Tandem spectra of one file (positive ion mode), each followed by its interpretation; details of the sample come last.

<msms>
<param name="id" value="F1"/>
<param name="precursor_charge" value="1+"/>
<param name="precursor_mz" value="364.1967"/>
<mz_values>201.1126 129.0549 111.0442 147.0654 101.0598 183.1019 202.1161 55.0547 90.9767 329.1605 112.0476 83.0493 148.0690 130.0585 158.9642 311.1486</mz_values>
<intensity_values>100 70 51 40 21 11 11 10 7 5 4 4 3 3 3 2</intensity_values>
<label>"C10H17O4+" "C6H9O3+" "C6H7O2+" "C6H11O4+" "C5H9O2+" "C10H15O3+" "" "C4H7+" "" "C16H25O7+" "" "C5H7O+" "" "" "" ""</label>
</msms>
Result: Tentatively 6-[4-(5-carboxypentanoyloxy)butoxy]-6-oxohexanoic acid, O=C(O)CCCCC(=O)OCCCCOC(=O)CCCCC(=O)O (C16H26O8, [M+NH4]+). Likely class: Carboxylic acids and derivatives. Eluted at 4.4 min.
Possible structures for C16H26O8 [M+NH4]+ (probability): 6-[4-(5-carboxypentanoyloxy)butoxy]-6-oxohexanoic acid, O=C(O)CCCCC(=O)OCCCCOC(=O)CCCCC(=O)O (62%) | 6-[3-(5-carboxypentanoyloxy)butoxy]-6-oxohexanoic acid, CC(CCOC(=O)CCCCC(=O)O)OC(=O)CCCCC(=O)O (15%) | not listed (23%)

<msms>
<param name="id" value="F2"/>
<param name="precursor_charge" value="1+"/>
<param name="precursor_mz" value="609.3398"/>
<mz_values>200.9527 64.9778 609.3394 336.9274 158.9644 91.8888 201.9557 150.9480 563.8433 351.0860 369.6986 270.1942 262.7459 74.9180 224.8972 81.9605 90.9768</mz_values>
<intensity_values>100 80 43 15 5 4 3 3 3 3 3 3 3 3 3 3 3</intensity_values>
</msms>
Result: Composition C34H50NaO8+; not identified further. Another ion of the same compound would help confirm this. Much of the strong signal is not assigned to this ion. Eluted at 7.0 min.

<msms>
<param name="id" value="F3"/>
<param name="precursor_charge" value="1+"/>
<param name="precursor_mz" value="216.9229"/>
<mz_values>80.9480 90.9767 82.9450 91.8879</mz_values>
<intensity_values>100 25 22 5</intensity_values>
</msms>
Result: Likely salt cluster ion: C2O2ClF3Na3+. Eluted at 6.6 min.

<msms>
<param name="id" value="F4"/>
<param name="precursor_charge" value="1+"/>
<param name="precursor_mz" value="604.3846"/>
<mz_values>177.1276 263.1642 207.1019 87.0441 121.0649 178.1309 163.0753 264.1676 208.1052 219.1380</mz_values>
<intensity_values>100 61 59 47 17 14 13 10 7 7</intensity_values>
<label>"C12H17O+ from *Cc1cc(C)c(O)c(C(C)(C)C)c1" "C16H23O3+ from *CCOC(=O)CCc1cc(C)c(O)c(C(C)(C)C)c1" "C12H15O3+" "C4H7O2+" "C8H9O+" "" "C10H11O2+" "" "" "C14H19O2+ from *C(=O)CCc1cc(C)c(O)c(C(C)(C)C)c1"</label>
</msms>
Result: [M+NH4]+ of C34H50O8, probably Cc1cc(CCC(=O)OCCOCCOCCOC(=O)CCc2cc(C)c(O)c(C(C)(C)C)c2)cc(C(C)(C)C)c1O. Likely class: Benzene and substituted derivatives. Eluted at 7.0 min.
Possible structures for C34H50O8 [M+NH4]+ (probability): Cc1cc(CCC(=O)OCCOCCOCCOC(=O)CCc2cc(C)c(O)c(C(C)(C)C)c2)cc(C(C)(C)C)c1O (85%) | not listed (15%)

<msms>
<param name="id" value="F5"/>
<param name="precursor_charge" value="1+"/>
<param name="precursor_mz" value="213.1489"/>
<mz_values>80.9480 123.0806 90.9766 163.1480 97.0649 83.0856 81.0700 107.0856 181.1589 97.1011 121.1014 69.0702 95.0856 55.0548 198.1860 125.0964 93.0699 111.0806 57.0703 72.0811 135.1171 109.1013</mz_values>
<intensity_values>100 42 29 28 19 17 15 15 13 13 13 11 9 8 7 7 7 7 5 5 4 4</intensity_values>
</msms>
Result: Ion formula probably C12H21O3+. Eluted at 4.6 min.

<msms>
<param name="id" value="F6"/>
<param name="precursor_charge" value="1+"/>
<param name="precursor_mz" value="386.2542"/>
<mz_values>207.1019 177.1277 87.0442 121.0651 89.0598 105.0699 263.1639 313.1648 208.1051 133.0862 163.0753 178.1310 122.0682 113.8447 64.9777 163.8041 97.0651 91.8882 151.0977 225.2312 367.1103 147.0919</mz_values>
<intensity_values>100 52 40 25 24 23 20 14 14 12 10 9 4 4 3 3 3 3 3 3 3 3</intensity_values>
<label>"C12H15O3+" "C12H17O+ from *Cc1cc(C)c(O)c(C(C)(C)C)c1" "C4H7O2+" "C8H9O+" "C4H9O2+ from *CCOCCO" "C8H9+" "" "C16H25O6+ from *c1cc(CCC(=O)OCCOCCOCCO)cc(C)c1O" "" "C6H13O3+ from *CCOCCOCCO" "C10H11O2+" "" "" "" "" "" "" "" "" "" "" ""</label>
</msms>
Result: [M+NH4]+ of C20H32O6, probably Cc1cc(CCC(=O)OCCOCCOCCO)cc(C(C)(C)C)c1O. Likely class: Benzene and substituted derivatives. Eluted at 5.3 min.
Possible structures for C20H32O6 [M+NH4]+ (probability): Cc1cc(CCC(=O)OCCOCCOCCO)cc(C(C)(C)C)c1O (78%) | not listed (22%)

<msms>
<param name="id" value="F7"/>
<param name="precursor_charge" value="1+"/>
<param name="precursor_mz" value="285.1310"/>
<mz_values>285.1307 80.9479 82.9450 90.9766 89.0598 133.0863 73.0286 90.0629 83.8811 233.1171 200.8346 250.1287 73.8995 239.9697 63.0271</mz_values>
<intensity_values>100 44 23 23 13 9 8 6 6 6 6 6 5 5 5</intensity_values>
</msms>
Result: Small ions: 89.0598 C4H9O2+, 73.0286 C3H5O2+. Eluted at 3.6 min.

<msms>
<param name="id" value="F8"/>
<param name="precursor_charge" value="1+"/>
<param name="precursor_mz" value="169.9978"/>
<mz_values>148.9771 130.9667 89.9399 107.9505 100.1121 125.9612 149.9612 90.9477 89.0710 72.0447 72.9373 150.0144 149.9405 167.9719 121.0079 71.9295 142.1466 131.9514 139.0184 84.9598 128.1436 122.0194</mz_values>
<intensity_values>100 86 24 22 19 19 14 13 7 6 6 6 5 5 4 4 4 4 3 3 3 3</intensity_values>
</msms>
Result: Reads as inorganic or metal-containing ion. Eluted at 10.0 min.

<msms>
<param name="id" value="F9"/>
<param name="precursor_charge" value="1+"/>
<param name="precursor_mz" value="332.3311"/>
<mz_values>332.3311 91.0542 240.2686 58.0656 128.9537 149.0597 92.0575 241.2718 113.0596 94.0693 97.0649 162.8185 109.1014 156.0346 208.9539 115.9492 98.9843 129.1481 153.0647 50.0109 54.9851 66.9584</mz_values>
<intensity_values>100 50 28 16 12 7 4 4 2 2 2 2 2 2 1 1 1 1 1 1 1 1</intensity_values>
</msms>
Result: Small ions: 91.0542 C7H7+, 58.0656 C3H8N+. Candidate ion formulas, none certain: C23H42N+, score 0.37. Eluted at 6.2 min.

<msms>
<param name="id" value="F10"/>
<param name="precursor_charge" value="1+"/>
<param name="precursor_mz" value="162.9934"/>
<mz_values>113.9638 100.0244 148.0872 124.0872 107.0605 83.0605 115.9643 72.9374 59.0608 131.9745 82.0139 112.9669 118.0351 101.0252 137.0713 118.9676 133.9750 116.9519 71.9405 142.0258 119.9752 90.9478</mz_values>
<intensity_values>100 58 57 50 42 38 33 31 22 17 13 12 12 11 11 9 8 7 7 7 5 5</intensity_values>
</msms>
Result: No confident match or formula. Eluted at 8.7 min.

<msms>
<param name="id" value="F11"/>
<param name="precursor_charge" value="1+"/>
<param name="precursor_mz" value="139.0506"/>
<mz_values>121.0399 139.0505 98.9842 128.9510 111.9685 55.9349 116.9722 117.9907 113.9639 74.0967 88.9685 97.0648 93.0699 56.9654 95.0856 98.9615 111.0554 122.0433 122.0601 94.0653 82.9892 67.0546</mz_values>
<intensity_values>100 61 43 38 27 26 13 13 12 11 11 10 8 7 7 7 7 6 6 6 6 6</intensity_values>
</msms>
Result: Ion C6H7N2O2+, likely [M+H]+ of C6H6N2O2; structure open. Eluted at 0.7 min.

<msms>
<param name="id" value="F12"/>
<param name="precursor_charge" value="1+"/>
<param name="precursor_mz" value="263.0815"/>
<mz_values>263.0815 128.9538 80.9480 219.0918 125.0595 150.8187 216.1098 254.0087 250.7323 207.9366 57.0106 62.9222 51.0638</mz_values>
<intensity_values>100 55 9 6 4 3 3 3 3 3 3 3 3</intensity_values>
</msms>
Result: Ion formula probably C16H11N2O2+. Eluted at 5.6 min.

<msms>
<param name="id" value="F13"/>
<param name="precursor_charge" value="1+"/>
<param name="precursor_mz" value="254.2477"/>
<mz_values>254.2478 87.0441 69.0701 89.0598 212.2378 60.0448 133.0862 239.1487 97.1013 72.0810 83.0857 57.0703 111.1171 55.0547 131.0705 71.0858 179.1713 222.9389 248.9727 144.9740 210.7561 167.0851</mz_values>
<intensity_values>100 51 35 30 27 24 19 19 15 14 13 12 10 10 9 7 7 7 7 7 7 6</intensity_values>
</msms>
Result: Composition C16H32NO+; not identified further. This scan alone may not settle the call. Eluted at 8.7 min.

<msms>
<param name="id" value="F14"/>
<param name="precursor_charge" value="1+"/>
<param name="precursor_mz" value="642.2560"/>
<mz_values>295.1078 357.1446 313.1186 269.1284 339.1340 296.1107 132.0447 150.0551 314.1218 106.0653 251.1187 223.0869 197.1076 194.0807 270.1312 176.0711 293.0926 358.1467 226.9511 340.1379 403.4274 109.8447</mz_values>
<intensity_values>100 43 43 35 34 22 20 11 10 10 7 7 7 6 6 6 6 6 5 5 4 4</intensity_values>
<label>"C17H15N2O3+" "C19H21N2O5+" "C17H17N2O4+" "C16H17N2O2+" "C19H19N2O4+" "" "C8H6NO+" "C8H8NO2+" "" "C7H8N+" "C16H15N2O+" "C14H11N2O+" "C13H13N2+" "C10H12NO3+" "" "C10H10NO2+" "C17H13N2O3+" "" "" "" "" ""</label>
</msms>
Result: Ion formula probably C34H36N5O8+. Eluted at 5.8 min.
Possible structures for C34H32N4O8 [M+NH4]+ (probability): O=C1Nc2ccc(cc2)Cc2ccc(cc2)NC(=O)OCCOC(=O)Nc2ccc(cc2)Cc2ccc(cc2)NC(=O)OCCO1 (in silico) (11%) | not listed (89%)

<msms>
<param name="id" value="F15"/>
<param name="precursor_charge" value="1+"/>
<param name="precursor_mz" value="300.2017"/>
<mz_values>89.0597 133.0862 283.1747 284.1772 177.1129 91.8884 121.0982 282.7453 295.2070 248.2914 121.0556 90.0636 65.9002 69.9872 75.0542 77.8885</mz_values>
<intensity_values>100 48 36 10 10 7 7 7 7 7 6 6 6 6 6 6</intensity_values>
<label>"C4H9O2+ from *CCOCCO" "C6H13O3+ from *CCOCCOCCO" "C12H27O7+" "" "" "" "" "" "" "" "" "" "" "" "" ""</label>
</msms>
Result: [M+NH4]+ of C12H26O7, probably Hexaethylene glycol, OCCOCCOCCOCCOCCOCCO. Likely class: Organooxygen compounds. This scan alone may not settle the call. Eluted at 9.9 min.
Possible structures for C12H26O7 [M+NH4]+ (probability): Hexaethylene glycol, OCCOCCOCCOCCOCCOCCO (89%) | not listed (11%)

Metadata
Mass spectrometer: Q Exactive
Study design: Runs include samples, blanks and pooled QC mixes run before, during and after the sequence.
Project: Laboratory UC Berkeley Metabolomics
Tags: metabolomics, LC/MS
